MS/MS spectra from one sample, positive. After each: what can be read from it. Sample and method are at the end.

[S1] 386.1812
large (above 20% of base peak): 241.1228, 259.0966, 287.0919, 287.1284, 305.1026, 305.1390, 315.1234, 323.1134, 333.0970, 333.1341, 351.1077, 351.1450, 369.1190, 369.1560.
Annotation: Ion C18H28NO8+, likely [M+NH4]+ of C18H24O8; structure open. Elutes at 3.4 min.
Annotated peaks: 241.1228: C16H17O2+ | 259.0966: C15H15O4+ | 287.0919: C16H15O5+ | 287.1284: C17H19O4+ | 305.1026: C16H17O6+ | 305.1390: C17H21O5+ | 315.1234: C18H19O5+ | 323.1134: C16H19O7+ | 333.1341: C18H21O6+ | 351.1450: C18H23O7+

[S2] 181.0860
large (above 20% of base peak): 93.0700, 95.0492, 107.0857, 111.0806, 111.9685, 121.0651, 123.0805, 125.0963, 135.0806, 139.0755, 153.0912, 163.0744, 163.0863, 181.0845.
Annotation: Losses from the precursor: H2O to 163.0744, CO to 153.0912, CH2O2 to 135.0806, C2H2O3 to 107.0857. Small ions: 153.0912 C9H13O2+, 139.0755 C8H11O2+, 135.0806 C9H11O+, 125.0963 C8H13O+, 123.0805 C8H11O+, 121.0651 C8H9O+, 111.0806 C7H11O+, 107.0857 C8H11+, 95.0492 C6H7O+, 93.0700 C7H9+. No confident formula. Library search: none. Elutes at 3.8 min.

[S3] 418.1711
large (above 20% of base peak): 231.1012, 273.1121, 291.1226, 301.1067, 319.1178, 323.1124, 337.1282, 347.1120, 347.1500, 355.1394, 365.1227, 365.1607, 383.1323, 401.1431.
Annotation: Ion C18H28NO10+, likely [M+NH4]+ of C18H24O10; structure open. Elutes at 3.8 min.
Annotated peaks: 273.1121: C16H17O4+ | 291.1226: C16H19O5+ | 301.1067: C17H17O5+ | 319.1178: C17H19O6+ | 323.1124: C16H19O7+ | 337.1282: C17H21O7+ | 347.1120: C18H19O7+ | 355.1394: C17H23O8+ | 365.1227: C18H21O8+

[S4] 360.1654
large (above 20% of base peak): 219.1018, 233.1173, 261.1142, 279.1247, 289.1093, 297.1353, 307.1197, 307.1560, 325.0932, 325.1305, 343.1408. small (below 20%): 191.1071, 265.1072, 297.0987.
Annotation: Best ion formula, uncertain: C16H26NO8+. Another ion of the same compound would help confirm this. Elutes at 4.0 min.

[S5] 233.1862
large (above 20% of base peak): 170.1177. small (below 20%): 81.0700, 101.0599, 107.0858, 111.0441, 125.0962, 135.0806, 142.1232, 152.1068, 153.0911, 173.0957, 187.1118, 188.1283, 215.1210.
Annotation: Ion C11H25N2O3+, likely [M+NH4]+ of C11H21NO3; structure open. Elutes at 4.1 min.
Chance of each structure for C11H21NO3 [M+NH4]+: ethyl 9-amino-9-oxononanoate, CCOC(=O)CCCCCCCC(N)=O (0.11) | something else (0.89)
Annotated peaks: 81.0700: C6H9+ | 101.0599: C5H9O2+ | 107.0858: C8H11+ | 125.0962: C8H13O+ | 152.1068: C9H14NO+ | 170.1177: C9H16NO2+ | 188.1283: C9H18NO3+

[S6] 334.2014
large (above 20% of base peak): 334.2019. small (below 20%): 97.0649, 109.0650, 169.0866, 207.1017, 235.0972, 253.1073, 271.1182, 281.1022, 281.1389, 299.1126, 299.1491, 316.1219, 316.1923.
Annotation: Ion formula C19H28NO4+; adduct and structure open. Elutes at 4.1 min.
Annotated peaks: 97.0649: C6H9O+ | 109.0650: C7H9O+ | 169.0866: C9H13O3+ | 207.1017: C12H15O3+ | 235.0972: C13H15O4+ | 334.2019: precursor

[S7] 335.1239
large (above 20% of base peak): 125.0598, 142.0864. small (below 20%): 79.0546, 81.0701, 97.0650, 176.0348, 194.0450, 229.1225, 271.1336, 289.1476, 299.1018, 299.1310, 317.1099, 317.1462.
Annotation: Best ion formula, uncertain: C16H19N2O6+. A better scan would help confirm this. Elutes at 4.1 min.
Annotated peaks: 79.0546: C6H7+ | 81.0701: C6H9+ | 97.0650: C6H9O+ | 125.0598: C7H9O2+ | 142.0864: C7H12NO2+ | 176.0348: C9H6NO3+ | 194.0450: C9H8NO4+

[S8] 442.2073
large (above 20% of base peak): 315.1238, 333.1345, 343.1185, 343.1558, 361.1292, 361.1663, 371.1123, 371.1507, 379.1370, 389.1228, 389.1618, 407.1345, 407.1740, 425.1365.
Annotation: Ion C21H32NO9+, likely [M+NH4]+ of C21H28O9; structure open. Elutes at 4.3 min.

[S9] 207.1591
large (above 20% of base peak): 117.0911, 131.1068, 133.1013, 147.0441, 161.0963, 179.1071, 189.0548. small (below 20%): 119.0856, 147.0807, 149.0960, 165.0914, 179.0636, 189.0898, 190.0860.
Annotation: Ion C10H23O4+, likely [M+H]+ of C10H22O4; structure open. Elutes at 4.4 min.

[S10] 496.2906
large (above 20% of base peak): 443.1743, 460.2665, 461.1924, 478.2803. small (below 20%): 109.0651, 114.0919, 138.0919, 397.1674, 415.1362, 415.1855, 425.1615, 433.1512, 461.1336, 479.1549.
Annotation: Ion formula C26H42NO8+; adduct and structure open. Elutes at 4.5 min.

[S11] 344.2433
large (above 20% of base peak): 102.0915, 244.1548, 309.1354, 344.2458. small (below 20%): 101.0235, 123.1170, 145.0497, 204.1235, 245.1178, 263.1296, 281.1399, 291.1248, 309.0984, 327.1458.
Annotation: Small ions: 145.0497 C6H9O4+, 123.1170 C9H15+, 102.0915 C5H12NO+, 101.0235 C4H5O3+. No confident formula. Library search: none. Elutes at 4.6 min.

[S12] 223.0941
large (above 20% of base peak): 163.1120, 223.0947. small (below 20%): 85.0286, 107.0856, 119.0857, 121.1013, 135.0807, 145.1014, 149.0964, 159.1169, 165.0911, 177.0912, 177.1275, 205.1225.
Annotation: Ion C10H16NaO4+, likely [M+Na]+ of C10H16O4; structure open. Elutes at 4.7 min.
Annotated peaks: 85.0286: C4H5O2+ | 107.0856: C8H11+ | 119.0857: C9H11+ | 121.1013: C9H13+ | 135.0807: C9H11O+ | 149.0964: C10H13O+ | 165.0911: C10H13O2+ | 223.0947: precursor

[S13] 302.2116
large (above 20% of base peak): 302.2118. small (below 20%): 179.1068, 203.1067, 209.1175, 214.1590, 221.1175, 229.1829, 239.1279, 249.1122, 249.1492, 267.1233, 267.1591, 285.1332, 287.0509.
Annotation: No confident formula. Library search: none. Elutes at 5.1 min.

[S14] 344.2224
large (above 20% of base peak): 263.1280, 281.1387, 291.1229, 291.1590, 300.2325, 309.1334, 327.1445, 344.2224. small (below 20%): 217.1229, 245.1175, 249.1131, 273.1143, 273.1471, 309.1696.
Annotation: Ion formula C21H30NO3+; adduct and structure open. A better scan would help confirm this. Elutes at 5.2 min.

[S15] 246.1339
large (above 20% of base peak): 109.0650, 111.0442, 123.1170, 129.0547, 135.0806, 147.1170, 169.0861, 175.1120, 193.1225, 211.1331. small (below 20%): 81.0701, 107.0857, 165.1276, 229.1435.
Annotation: Ion C11H20NO5+, likely [M+NH4]+ of C11H16O5; structure open. Elutes at 5.2 min.
Annotated peaks: 81.0701: C6H9+ | 107.0857: C8H11+ | 109.0650: C7H9O+ | 111.0442: C6H7O2+ | 123.1170: C9H15+ | 129.0547: C6H9O3+ | 135.0806: C9H11O+ | 169.0861: C9H13O3+

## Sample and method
Source given for the study: environmental samples
Mass spectrometer: Q Exactive
Sample metadata: material: surface seawater dissolved organic matter; extract: solid phase extraction (PPL); setting: pier surface seawater
Study: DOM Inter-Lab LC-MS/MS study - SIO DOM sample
